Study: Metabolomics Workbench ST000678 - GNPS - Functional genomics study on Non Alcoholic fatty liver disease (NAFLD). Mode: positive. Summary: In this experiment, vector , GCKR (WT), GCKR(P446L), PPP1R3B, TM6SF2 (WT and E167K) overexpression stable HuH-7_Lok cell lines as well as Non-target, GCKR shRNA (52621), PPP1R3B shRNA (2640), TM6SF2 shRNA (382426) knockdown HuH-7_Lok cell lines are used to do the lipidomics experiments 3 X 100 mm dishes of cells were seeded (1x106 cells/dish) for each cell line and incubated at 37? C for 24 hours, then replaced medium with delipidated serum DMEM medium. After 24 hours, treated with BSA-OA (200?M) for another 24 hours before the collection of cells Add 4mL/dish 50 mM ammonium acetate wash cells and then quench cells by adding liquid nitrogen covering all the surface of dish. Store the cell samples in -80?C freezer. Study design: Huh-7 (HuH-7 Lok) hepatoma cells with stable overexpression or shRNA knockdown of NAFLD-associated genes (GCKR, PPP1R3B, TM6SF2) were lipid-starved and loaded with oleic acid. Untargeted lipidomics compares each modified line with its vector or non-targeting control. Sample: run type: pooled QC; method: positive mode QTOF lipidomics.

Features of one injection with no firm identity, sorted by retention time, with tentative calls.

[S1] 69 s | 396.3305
71.0870   24 / 89.0596   99 C4H9O2+ / 133.0859   118 C6H13O3+ / 177.1114   30 / 195.1301   24 / 207.0999   27 / 239.1486   396 C10H23O6+ / 379.3048   999 C20H43O6+ (NH3 lost) / 396.3339   915 precursor
Annotation?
[M+NH4]+ of C20H42O6; a weak lead is 2-[2-[2-[2-(2-decoxyethoxy)ethoxy]ethoxy]ethoxy]ethanol, CCCCCCCCCCOCCOCCOCCOCCOCCO or something close to it. (p = 0.50).
Structure candidates for C20H42O6 [M+NH4]+, most likely first: 2-[2-[2-[2-(2-decoxyethoxy)ethoxy]ethoxy]ethoxy]ethanol, CCCCCCCCCCOCCOCCOCCOCCOCCO: 0.35 | CC(C)CCCCCCCOCCOCCOCCOCCOCCO: 0.11 | CCCCCCC(C)CCOCCOCCOCCOCCOCCO: 0.05 | CCCCC(C)CCCCOCCOCCOCCOCCOCCO: 0.05 | CCCCCCCC(C)COCCOCCOCCOCCOCCO: 0.05 | something else: 0.39

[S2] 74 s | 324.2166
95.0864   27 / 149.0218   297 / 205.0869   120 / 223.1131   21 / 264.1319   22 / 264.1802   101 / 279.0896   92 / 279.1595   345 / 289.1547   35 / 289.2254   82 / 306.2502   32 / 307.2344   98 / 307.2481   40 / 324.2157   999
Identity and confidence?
Tentative composition C18H30NO4+. This scan alone may not settle the call.

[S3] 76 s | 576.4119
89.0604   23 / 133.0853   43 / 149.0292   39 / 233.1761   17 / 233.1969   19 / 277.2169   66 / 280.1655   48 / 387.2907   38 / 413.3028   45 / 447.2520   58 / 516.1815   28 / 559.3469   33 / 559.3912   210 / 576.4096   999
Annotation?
Tentative composition C30H58NO9+. The call may need more than this one scan.
